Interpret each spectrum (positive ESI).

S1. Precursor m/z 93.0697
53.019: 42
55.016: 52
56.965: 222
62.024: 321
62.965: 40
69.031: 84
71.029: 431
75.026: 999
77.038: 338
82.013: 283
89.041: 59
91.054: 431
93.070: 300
Ion formula probably C7H9+. Much of the strong signal is not assigned to this ion. Retention 0.6 min.

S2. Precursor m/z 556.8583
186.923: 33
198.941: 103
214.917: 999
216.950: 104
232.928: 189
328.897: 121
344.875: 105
Likely inorganic or metal-containing ion. Estimated probability 0.80. Retention 1.0 min.

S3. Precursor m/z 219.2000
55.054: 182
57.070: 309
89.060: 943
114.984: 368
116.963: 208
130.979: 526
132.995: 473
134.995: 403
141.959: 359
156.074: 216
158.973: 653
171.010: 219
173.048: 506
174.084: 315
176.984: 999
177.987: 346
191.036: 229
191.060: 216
No confident match or formula. Retention 0.3 min.

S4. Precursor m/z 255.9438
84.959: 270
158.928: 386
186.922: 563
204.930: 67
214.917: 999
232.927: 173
Likely inorganic or metal-containing ion. Estimated probability 0.80. Retention 0.9 min.

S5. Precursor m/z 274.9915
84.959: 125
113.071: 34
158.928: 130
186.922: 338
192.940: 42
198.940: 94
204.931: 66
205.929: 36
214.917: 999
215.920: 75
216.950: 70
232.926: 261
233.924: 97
Likely inorganic or metal-containing ion. Estimated probability 0.80. Retention 0.9 min.

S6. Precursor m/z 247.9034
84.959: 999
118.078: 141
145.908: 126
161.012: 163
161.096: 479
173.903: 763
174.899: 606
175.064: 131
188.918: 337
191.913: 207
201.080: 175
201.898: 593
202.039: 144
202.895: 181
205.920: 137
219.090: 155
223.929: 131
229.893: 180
Mass differences fit H2O to 229.893, CH2O2 to 201.898, C2H2O3 to 173.903. Retention 0.9 min.

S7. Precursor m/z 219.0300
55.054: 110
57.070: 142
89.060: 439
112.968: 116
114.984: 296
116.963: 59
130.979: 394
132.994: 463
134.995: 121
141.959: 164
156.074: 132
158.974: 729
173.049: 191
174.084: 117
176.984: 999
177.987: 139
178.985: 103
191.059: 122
Likely iron adduct ion: FeC7H15O4+. Estimated probability 0.91. Retention 0.4 min.

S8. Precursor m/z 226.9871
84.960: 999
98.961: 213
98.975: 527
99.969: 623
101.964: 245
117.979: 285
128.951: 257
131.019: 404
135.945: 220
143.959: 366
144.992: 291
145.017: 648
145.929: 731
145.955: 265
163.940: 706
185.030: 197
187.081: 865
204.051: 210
Likely inorganic or metal-containing ion. This scan alone may not settle the call. Estimated probability 0.78. Retention 0.9 min.

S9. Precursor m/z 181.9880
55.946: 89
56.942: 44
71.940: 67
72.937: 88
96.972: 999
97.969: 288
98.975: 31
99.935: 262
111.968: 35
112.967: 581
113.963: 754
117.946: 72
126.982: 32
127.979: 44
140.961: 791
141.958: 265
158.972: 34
Likely inorganic or metal-containing ion. Estimated probability 0.80. Retention 0.9 min.

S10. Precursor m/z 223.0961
72.937: 36
97.969: 179
113.963: 372
137.964: 49
141.958: 445
149.023: 999 = C8H5O3+ (C4H10O lost)
150.026: 51
177.054: 100 = C10H9O3+ (C2H6O lost)
Likely Diethyl phthalate, CCOC(=O)c1ccccc1C(=O)OCC or a close isomer (C12H14O4, [M+H]+). Estimated probability 0.82. Retention 0.8 min.
Chance of each structure for C12H14O4 [M+H]+: Diethyl phthalate, CCOC(=O)c1ccccc1C(=O)OCC 0.48 | other 0.52

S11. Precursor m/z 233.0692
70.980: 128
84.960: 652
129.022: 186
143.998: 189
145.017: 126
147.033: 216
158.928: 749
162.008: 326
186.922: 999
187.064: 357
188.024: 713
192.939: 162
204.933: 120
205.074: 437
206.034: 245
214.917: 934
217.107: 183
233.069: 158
Mass differences fit CO to 205.074, CH2O2 to 187.064. Retention 0.9 min.

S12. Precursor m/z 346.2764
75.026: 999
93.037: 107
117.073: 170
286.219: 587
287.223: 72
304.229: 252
Formula candidates: C19H40NO2S+ (score 0.32, explains 75%). Mass differences fit C3H6 to 304.229. Retention 0.8 min.

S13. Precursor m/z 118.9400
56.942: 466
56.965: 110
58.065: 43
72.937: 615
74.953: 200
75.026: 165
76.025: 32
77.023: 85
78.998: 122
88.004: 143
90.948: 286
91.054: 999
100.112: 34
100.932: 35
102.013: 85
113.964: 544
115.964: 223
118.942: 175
Not annotated. Retention 0.4 min.

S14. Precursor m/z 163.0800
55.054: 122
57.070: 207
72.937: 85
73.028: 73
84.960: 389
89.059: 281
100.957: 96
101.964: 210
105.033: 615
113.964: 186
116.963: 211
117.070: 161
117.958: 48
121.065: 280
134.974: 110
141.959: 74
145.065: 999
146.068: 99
Low-mass fragments fit 89.059 C4H9O2+, 73.028 C3H5O2+, 57.070 C4H9+, 55.054 C4H7+. Retention 0.4 min.

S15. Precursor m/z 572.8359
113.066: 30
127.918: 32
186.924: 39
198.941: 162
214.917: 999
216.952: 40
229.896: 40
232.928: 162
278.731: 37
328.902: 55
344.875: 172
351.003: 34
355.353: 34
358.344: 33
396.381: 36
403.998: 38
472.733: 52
Likely inorganic or metal-containing ion. Estimated probability 0.80. Retention 0.9 min.

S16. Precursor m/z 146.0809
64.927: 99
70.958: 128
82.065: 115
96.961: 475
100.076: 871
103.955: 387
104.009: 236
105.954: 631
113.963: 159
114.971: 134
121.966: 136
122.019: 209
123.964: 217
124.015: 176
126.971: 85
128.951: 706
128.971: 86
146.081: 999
Likely formula C6H11NO3 ([M+H]+, ion C6H12NO3+). Much of the strong signal is not assigned to this ion. Retention 0.7 min.

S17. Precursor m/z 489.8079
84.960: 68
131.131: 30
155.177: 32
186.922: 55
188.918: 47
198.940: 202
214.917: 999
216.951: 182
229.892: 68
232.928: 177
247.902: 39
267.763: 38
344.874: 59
Likely inorganic or metal-containing ion. Estimated probability 0.80. Retention 0.9 min.

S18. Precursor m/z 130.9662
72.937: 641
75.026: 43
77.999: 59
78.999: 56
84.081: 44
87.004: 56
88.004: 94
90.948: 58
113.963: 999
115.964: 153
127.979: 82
Likely iron adduct ion: FeC2H5NO2+. Estimated probability 0.97. Retention 0.6 min.

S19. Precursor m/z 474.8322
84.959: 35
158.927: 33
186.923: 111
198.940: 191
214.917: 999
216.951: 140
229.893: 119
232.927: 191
Likely inorganic or metal-containing ion. Estimated probability 0.80. Retention 1.0 min.

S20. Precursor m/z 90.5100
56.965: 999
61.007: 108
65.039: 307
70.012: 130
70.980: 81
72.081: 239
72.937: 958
Unassigned. Retention 0.7 min.

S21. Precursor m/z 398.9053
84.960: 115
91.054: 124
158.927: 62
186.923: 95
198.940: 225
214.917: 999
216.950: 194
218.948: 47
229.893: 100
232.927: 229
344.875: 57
Likely inorganic or metal-containing ion. Estimated probability 0.80. Retention 1.0 min.

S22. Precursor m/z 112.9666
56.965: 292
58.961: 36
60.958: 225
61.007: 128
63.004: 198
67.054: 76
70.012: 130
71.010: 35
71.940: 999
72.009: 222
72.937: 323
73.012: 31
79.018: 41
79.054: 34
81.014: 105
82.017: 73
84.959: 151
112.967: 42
No annotation. Retention 0.9 min.

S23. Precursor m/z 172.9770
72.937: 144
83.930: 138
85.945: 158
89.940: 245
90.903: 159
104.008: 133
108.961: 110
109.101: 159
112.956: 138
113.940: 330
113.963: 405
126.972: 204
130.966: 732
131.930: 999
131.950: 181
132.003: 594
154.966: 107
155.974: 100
Likely inorganic or metal-containing ion. Estimated probability 0.80. Retention 0.8 min.

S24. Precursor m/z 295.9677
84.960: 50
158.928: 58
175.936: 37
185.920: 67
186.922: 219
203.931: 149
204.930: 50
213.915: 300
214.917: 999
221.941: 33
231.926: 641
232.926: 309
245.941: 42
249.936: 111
Likely inorganic or metal-containing ion. Estimated probability 0.80. Retention 0.9 min.

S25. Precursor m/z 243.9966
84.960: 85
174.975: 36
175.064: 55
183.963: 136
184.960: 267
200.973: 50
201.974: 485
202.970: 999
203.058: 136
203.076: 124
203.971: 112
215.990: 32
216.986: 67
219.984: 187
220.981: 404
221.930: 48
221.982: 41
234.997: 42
Likely inorganic or metal-containing ion. Estimated probability 0.80. Retention 1.0 min.

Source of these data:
Listed for the study as a whole: Bacteria, Fungi
Acquired on: Q Exactive Plus
Method: reverse phase LC-MS/MS, Q Exactive Plus
Extract: 50% methanol soak
Material: wood shavings extract
Data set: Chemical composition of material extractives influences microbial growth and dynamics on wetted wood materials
